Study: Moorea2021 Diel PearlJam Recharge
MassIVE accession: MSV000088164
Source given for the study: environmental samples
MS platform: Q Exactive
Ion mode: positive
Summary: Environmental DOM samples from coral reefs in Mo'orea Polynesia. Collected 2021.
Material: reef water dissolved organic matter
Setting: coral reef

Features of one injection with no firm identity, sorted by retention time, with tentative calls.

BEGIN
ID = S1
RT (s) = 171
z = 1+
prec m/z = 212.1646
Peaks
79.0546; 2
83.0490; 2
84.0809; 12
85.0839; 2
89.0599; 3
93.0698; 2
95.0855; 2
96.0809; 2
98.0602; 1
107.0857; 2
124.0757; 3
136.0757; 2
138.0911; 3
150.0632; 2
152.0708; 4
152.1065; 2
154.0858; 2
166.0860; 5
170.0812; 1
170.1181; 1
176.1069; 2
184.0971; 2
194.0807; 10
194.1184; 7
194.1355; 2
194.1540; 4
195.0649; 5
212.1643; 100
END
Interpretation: Neutral losses: H2O to 194.1540, C3H6 to 170.1181. Assigned ions: 194.1540 C12H20NO+, 124.0757 C7H10NO+, 84.0809 C5H10N+. C12H22NO2+; most likely C12H21NO2 as [M+H]+. No structure assigned.

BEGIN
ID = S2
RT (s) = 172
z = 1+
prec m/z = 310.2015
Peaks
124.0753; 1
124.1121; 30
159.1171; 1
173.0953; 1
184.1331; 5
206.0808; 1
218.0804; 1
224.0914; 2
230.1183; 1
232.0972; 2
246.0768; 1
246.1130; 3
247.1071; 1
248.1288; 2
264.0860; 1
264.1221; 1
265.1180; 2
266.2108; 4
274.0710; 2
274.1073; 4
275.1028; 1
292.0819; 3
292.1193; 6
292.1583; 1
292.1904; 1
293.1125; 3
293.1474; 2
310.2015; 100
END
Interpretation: Neutral losses: CO2 to 266.2108. Best ion formula, uncertain: C17H28NO4+. A better scan would help confirm this.

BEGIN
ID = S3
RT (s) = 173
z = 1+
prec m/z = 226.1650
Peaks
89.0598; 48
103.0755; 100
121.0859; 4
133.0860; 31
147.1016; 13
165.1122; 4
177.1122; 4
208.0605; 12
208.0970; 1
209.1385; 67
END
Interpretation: Neutral losses: NH3 to 209.1385. Likely COCCOCCOCCOCCO (C9H20O5, [M+NH4]+).
Structure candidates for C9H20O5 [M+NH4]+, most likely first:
- COCCOCCOCCOCCO (0.81)
- none of these (0.19)

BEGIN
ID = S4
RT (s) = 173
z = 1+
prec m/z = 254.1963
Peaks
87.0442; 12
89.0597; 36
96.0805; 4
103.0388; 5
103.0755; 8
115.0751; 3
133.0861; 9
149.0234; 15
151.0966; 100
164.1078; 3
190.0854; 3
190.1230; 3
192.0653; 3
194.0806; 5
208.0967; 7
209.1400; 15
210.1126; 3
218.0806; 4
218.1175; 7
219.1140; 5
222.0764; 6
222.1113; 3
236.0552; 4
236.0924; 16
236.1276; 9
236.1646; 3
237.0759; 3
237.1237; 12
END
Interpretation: Fragments: 151.0966 C6H15O4+, 133.0861 C6H13O3+, 103.0755 C5H11O2+, 103.0388 C4H7O3+, 89.0597 C4H9O2+, 87.0442 C4H7O2+. C11H28NO5+; most likely C11H24O5 as [M+NH4]+. No structure assigned.

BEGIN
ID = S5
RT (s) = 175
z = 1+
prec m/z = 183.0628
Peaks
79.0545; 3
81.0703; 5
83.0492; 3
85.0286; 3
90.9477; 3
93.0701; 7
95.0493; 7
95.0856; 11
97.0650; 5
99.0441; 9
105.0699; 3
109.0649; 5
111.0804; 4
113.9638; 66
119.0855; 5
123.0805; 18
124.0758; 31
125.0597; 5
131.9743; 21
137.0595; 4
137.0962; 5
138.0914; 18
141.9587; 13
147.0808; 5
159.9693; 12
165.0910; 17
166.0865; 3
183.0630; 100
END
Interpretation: Best ion formula, uncertain: C7H12NaO4+. A better scan would help confirm this. Much of the strong signal is not assigned to this ion.

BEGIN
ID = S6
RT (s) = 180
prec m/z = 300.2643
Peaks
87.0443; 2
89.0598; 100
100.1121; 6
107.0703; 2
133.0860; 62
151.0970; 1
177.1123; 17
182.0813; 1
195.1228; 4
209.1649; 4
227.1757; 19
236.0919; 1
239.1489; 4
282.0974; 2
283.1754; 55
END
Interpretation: By mass alone: 100.1121 C6H14N+, 89.0598 C4H9O2+. No confident formula. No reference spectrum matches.

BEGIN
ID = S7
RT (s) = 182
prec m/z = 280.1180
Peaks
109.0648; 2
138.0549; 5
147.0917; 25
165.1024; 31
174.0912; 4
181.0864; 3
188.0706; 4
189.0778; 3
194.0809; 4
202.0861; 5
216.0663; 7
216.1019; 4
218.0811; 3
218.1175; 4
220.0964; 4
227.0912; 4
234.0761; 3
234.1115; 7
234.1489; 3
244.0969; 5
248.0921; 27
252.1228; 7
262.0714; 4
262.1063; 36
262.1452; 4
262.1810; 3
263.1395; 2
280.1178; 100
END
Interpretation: Neutral losses: CO to 252.1228, CH4O to 248.0921, 2 H2O to 244.0969, CH2O2 to 234.1115. Composition C14H18NO5+; not identified further. A better scan would help confirm this.

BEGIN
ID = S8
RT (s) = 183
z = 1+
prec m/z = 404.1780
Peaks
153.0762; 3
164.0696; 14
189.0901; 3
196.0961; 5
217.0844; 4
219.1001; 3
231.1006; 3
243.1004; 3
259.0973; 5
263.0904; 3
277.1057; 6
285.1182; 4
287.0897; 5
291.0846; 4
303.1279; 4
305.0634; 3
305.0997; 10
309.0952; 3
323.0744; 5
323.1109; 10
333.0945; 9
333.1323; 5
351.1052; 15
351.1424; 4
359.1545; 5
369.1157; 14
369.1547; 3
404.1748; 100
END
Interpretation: Likely metal adduct ion.

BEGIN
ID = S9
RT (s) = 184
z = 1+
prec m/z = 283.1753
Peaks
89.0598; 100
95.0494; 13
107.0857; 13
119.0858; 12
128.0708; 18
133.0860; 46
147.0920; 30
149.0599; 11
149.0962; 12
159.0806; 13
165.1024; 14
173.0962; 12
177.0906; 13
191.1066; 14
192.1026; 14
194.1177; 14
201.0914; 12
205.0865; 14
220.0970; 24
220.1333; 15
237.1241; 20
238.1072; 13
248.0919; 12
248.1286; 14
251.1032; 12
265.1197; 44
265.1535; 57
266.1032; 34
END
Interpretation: By mass alone: 165.1024 C9H13N2O+, 147.0920 C9H11N2+, 133.0860 C6H13O3+, 128.0708 C6H10NO2+, 89.0598 C4H9O2+. No confident formula. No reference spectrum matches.

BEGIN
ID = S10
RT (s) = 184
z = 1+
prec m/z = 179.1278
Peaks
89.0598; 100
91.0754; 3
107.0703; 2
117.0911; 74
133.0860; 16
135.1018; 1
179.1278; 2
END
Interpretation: Neutral losses: C2H6O to 133.0860. Fragment formulas: 117.0911 C6H13O2+, 89.0598 C4H9O2+. Tentatively 2-[2-(2-Ethoxyethoxy)ethoxy]ethanol, CCOCCOCCOCCO (C8H18O4, [M+H]+). Class: Organooxygen compounds.
Structure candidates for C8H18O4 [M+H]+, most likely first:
- 2-[2-(2-Ethoxyethoxy)ethoxy]ethanol, CCOCCOCCOCCO (0.60)
- 2-(2-(2-ethoxyethoxy)ethoxy)ethanol, COCCOCCOCCOC (0.10)
- none of these (0.30)

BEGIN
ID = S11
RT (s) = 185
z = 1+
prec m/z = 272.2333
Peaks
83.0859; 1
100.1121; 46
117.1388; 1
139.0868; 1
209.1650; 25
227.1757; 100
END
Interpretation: Neutral losses: C2H7N to 227.1757. Best ion formula, uncertain: C14H30N3O2+. A better scan would help confirm this.

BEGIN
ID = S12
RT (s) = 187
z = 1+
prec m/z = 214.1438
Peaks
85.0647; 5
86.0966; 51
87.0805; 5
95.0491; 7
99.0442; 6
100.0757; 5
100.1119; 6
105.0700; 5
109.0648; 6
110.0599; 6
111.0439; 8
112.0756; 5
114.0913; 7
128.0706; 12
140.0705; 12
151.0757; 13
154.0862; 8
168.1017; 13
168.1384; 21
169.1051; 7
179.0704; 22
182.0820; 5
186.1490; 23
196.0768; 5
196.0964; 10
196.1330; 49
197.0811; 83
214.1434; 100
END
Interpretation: Neutral losses: H2O to 196.1330, CO to 186.1490, CH2O2 to 168.1384, C2H6O to 168.1017. Main product ions: 196.1330 C11H18NO2+, 186.1490 C10H20NO2+, 168.1384 C10H18NO+, 168.1017 C9H14NO2+, 151.0757 C9H11O2+, 86.0966 C5H12N+. Composition C11H20NO3+; not identified further.
Structure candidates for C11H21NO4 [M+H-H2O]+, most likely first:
- 6-(5-hydroxypentylamino)-6-oxohexanoic acid, O=C(O)CCCCC(=O)NCCCCCO (0.16)
- none of these (0.84)

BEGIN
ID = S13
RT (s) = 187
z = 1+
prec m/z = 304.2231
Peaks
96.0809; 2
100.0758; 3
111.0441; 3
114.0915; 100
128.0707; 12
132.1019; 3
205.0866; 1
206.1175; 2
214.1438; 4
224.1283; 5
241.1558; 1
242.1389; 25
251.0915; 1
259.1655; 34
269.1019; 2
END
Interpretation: Neutral losses: C2H7N to 259.1655. Fragments: 259.1655 C12H23N2O4+, 214.1438 C11H20NO3+, 128.0707 C6H10NO2+, 114.0915 C6H12NO+. Best ion formula, uncertain: C14H30N3O4+.

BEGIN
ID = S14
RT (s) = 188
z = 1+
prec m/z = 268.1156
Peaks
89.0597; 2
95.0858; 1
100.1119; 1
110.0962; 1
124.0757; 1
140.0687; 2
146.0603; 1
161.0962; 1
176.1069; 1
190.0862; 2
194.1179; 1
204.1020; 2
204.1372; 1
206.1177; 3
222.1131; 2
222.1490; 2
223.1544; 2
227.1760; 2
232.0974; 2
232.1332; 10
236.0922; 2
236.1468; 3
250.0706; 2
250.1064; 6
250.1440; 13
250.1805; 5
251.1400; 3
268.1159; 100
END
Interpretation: Neutral losses: H2O to 250.1064. Composition C11H19NNaO5+; not identified further. Another ion of the same compound would help confirm this.

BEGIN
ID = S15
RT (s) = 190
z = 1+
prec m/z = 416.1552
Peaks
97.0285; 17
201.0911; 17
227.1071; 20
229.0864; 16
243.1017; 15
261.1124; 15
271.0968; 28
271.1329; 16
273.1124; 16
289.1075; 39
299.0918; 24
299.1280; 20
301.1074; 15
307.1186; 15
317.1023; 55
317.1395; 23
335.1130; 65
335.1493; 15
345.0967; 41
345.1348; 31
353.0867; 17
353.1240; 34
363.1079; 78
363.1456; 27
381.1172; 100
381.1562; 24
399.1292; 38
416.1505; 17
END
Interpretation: Neutral losses: NH3 to 399.1292, H2O + NH3 to 381.1172. Fragments: 363.1079 C18H19O8+, 345.0967 C18H17O7+, 335.1130 C17H19O7+, 317.1023 C17H17O6+. C18H26NO10+; most likely C18H22O10 as [M+NH4]+. No structure assigned.

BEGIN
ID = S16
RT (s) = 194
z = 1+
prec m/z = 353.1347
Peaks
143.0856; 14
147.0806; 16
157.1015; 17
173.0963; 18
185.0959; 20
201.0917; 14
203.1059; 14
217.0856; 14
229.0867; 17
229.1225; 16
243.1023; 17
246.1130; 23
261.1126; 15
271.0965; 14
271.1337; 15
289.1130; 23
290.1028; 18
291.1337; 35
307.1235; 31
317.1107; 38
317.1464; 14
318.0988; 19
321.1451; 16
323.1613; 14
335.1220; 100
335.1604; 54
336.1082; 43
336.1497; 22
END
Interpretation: Neutral losses: NH3 to 336.1082, H2O + NH3 to 318.0988. Composition C16H21N2O7+; not identified further. A better scan would help confirm this.

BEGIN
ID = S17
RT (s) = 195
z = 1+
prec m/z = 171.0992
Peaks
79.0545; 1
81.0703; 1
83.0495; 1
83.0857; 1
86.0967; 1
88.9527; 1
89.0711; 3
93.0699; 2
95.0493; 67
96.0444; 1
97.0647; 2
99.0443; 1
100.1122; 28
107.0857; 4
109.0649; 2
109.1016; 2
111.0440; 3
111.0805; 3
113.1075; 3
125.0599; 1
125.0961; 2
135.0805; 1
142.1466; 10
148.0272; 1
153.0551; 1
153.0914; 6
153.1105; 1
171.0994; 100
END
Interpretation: Composition C7H16NaO3+; not identified further. Another ion of the same compound would help confirm this.

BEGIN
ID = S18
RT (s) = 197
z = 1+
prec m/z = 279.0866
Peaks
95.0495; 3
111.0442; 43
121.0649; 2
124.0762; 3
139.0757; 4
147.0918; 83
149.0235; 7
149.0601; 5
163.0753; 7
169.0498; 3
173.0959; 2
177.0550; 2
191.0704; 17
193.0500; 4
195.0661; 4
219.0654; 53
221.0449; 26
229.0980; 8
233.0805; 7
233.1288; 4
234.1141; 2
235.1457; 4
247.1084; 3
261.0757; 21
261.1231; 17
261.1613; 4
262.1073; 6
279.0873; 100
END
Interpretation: Neutral losses: H2O to 261.0757, C2H4O2 to 219.0654. Main product ions: 219.0654 C12H11O4+, 111.0442 C6H7O2+. Best ion formula, uncertain: C14H15O6+.

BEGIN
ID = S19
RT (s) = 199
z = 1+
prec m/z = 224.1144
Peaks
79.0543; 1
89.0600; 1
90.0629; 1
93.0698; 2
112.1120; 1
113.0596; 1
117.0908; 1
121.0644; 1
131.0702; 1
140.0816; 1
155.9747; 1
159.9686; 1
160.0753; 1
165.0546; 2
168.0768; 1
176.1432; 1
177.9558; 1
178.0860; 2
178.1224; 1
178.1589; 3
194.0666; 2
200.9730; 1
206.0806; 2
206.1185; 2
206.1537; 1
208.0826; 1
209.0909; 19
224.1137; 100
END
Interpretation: C9H14N5O2+; most likely C9H13N5O2 as [M+H]+. No structure assigned. A better scan would help confirm this.
